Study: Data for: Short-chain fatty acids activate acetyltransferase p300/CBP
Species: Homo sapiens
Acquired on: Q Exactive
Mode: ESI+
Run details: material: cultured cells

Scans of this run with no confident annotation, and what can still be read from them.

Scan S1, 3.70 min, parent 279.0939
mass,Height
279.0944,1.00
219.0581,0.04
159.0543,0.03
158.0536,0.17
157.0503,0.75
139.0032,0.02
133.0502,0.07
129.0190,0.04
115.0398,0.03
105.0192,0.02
Best ion formula, uncertain: C18H16OP+.

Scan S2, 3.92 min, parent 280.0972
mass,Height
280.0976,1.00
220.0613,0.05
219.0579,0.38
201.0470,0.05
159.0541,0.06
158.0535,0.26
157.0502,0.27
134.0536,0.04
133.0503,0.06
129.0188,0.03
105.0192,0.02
Best ion formula, uncertain: C18H16OP+. What was isolated is the M+1 isotope of that ion.

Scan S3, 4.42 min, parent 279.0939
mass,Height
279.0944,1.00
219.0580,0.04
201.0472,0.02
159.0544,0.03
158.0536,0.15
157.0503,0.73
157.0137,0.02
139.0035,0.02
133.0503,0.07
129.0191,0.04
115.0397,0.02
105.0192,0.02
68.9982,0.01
Best ion formula, uncertain: C18H16OP+.

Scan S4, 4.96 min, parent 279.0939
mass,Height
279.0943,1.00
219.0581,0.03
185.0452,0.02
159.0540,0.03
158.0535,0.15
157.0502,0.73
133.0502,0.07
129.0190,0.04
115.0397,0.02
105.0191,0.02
Best ion formula, uncertain: C18H16OP+.

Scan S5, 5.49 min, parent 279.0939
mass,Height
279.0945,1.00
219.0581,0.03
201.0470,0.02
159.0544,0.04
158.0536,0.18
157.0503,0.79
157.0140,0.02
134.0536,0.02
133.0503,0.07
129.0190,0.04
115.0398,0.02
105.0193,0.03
Best ion formula, uncertain: C18H16OP+.

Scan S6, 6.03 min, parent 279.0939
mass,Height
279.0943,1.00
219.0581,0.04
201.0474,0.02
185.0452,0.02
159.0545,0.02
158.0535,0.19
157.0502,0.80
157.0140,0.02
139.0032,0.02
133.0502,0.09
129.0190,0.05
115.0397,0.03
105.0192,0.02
Best ion formula, uncertain: C18H16OP+.

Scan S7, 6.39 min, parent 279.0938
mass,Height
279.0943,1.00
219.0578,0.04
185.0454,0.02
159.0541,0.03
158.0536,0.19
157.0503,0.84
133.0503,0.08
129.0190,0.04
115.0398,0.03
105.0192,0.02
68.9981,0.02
Best ion formula, uncertain: C18H16OP+. Some main peaks are unassigned, so the spectrum may be mixed.

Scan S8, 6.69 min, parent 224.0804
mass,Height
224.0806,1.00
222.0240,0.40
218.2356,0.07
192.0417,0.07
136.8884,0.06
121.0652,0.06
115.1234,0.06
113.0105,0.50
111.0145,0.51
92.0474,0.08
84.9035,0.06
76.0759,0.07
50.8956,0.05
Fragments with one fitting formula: 121.0652 C8H9O+, 115.1234 C6H15N2+, 76.0759 C3H10NO+. No confident formula. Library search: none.
